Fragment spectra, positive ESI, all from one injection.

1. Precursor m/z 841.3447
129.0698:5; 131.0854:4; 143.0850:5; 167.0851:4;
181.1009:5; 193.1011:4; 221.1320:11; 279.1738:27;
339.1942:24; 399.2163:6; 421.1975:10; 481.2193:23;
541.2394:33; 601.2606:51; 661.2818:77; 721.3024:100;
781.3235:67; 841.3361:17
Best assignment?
No annotation. tR 4.7 min.

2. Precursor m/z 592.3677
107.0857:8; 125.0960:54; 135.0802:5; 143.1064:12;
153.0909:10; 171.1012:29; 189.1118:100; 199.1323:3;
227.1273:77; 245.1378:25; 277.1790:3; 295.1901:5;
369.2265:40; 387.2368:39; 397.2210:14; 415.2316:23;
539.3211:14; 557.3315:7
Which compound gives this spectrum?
Small ions: 143.1064 C8H15O2+, 125.0960 C8H13O+, 107.0857 C8H11+. tR 4.7 min.

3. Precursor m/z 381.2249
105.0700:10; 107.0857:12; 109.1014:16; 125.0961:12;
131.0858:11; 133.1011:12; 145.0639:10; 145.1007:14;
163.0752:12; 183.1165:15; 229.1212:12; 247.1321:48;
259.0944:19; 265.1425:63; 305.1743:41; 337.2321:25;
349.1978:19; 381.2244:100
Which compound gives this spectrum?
Small ions: 145.1007 C11H13+, 133.1011 C10H13+, 131.0858 C10H11+, 125.0961 C8H13O+, 109.1014 C8H13+, 107.0857 C8H11+, 105.0700 C8H9+. tR 4.6 min.

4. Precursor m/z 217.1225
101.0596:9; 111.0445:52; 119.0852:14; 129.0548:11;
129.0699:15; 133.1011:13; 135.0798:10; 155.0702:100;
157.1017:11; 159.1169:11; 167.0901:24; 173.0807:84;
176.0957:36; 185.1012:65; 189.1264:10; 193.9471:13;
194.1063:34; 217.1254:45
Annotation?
Small ions: 159.1169 C12H15+, 157.1017 C12H13+, 133.1011 C10H13+, 129.0699 C10H9+, 119.0852 C9H11+, 111.0445 C6H7O2+. tR 4.6 min.

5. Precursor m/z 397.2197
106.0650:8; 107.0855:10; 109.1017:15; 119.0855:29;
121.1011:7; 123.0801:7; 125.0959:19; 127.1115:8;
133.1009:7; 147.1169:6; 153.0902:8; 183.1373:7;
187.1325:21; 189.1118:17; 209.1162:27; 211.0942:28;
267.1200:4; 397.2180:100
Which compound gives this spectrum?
Small ions: 147.1169 C11H15+, 133.1009 C10H13+, 127.1115 C8H15O+, 125.0959 C8H13O+, 119.0855 C9H11+, 109.1017 C8H13+, 107.0855 C8H11+, 106.0650 C7H8N+. tR 4.7 min.

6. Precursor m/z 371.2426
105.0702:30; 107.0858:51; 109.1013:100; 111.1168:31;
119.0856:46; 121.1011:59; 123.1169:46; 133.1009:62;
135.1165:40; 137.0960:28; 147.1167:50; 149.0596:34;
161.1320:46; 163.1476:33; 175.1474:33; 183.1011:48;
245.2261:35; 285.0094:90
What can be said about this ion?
Small ions: 163.1476 C12H19+, 161.1320 C12H17+, 147.1167 C11H15+, 137.0960 C9H13O+, 135.1165 C10H15+, 133.1009 C10H13+, 123.1169 C9H15+, 119.0856 C9H11+, 111.1168 C8H15+, 109.1013 C8H13+, 107.0858 C8H11+, 105.0702 C8H9+. tR 4.7 min.

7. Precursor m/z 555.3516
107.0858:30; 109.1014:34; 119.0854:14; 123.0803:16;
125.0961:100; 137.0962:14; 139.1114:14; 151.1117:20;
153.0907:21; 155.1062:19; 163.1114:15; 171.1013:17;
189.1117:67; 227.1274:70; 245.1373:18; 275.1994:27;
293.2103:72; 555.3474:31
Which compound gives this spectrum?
Small ions: 171.1013 C9H15O3+, 163.1114 C11H15O+, 151.1117 C10H15O+, 139.1114 C9H15O+, 137.0962 C9H13O+, 125.0961 C8H13O+, 123.0803 C8H11O+, 119.0854 C9H11+, 109.1014 C8H13+, 107.0858 C8H11+. tR 4.7 min.

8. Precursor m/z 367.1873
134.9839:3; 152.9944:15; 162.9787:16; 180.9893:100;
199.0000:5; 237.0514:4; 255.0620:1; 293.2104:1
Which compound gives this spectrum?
No annotation. tR 4.7 min.

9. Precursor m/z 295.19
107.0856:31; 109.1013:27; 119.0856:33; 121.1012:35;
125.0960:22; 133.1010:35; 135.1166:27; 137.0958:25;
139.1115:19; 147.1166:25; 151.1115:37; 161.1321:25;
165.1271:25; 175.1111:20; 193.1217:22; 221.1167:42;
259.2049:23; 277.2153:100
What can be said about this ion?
Small ions: 165.1271 C11H17O+, 161.1321 C12H17+, 151.1115 C10H15O+, 147.1166 C11H15+, 139.1115 C9H15O+, 137.0958 C9H13O+, 135.1166 C10H15+, 133.1010 C10H13+, 125.0960 C8H13O+, 119.0856 C9H11+, 109.1013 C8H13+, 107.0856 C8H11+. tR 4.6 min.

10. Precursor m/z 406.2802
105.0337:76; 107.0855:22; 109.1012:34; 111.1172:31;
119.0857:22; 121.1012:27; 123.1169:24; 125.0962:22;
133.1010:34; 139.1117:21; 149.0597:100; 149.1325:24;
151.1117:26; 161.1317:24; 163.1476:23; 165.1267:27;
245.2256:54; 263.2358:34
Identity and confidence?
Small ions: 163.1476 C12H19+, 161.1317 C12H17+, 151.1117 C10H15O+, 149.1325 C11H17+, 139.1117 C9H15O+, 133.1010 C10H13+, 125.0962 C8H13O+, 123.1169 C9H15+, 119.0857 C9H11+, 111.1172 C8H15+, 109.1012 C8H13+, 107.0855 C8H11+. tR 4.7 min.

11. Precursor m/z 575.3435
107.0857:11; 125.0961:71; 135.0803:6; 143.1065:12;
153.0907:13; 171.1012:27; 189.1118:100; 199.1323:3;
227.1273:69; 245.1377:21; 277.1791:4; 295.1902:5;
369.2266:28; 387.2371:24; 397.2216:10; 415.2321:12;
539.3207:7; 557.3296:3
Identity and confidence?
Small ions: 143.1065 C8H15O2+, 135.0803 C9H11O+, 125.0961 C8H13O+, 107.0857 C8H11+. tR 4.7 min.

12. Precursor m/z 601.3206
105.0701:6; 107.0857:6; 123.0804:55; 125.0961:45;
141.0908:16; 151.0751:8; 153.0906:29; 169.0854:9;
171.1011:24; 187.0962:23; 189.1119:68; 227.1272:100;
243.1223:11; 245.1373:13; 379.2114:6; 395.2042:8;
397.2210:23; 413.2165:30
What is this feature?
Small ions: 141.0908 C8H13O2+, 125.0961 C8H13O+, 123.0804 C8H11O+, 107.0857 C8H11+, 105.0701 C8H9+. tR 4.7 min.

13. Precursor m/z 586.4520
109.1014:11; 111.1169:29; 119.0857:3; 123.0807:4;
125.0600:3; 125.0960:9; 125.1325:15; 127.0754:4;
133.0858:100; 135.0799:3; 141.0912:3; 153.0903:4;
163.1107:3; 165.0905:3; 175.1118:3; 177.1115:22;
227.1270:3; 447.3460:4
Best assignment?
Small ions: 133.0858 C6H13O3+, 125.1325 C9H17+, 125.0960 C8H13O+, 111.1169 C8H15+, 109.1014 C8H13+. tR 4.6 min.

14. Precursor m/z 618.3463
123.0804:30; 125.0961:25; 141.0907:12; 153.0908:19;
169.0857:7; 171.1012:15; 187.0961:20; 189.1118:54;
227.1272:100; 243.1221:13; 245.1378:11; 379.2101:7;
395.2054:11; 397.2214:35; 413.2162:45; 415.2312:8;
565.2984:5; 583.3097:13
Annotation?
Small ions: 141.0907 C8H13O2+, 125.0961 C8H13O+, 123.0804 C8H11O+. tR 4.7 min.

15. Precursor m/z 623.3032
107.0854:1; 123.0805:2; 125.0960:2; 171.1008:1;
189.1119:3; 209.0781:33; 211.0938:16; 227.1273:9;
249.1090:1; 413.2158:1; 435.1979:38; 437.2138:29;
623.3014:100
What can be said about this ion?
Small ions: 125.0960 C8H13O+. tR 4.7 min.

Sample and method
The study covers: Homo sapiens, Felis catus
Acquired on: qExactive
Study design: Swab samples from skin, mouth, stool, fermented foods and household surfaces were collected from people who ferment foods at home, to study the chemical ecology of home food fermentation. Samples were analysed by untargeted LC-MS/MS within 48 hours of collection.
Extract: 70% methanol swab extract
Method: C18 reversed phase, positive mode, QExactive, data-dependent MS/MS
Study: Fermentation Festival Samples GNPS
Tags: Fermentation
MassIVE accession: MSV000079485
